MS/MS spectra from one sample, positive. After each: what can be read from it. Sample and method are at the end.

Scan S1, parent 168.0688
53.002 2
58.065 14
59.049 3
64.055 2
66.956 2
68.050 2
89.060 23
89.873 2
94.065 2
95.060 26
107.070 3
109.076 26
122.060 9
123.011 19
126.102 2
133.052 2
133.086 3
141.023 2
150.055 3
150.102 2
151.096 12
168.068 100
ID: Fragments with one fitting formula: 107.070 C4H11O3+, 89.060 C4H9O2+, 59.049 C3H7O+, 58.065 C3H8N+. Commonly read as 89.060 (polyethylene glycol unit), though other structures fit. Retention 5.6 min.

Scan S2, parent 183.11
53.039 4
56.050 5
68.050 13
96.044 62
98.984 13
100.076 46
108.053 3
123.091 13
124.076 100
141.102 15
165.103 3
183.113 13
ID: Fragments with one fitting formula: 141.102 C7H13N2O+, 100.076 C5H10NO+. Retention 5.7 min.

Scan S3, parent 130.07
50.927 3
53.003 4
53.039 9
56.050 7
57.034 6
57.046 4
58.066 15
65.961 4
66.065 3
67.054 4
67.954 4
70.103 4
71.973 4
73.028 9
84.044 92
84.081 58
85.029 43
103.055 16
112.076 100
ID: Fragments with one fitting formula: 84.081 C5H10N+, 58.066 C3H8N+, 56.050 C3H6N+, 53.039 C4H5+. Commonly read as 84.081 (lysine or pipecolate immonium), though other structures fit. Retention 5.7 min.

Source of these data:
Organism or sample type: Homo sapiens
Mass spectrometer: Q Exactive
Sample: material: urine; method: pHILIC, Q Exactive, positive mode MS/MS; clinical group: resistant hypertension patients; smoking: NonSmoker; extract: chloroform/methanol/water (1:3:1)
Title: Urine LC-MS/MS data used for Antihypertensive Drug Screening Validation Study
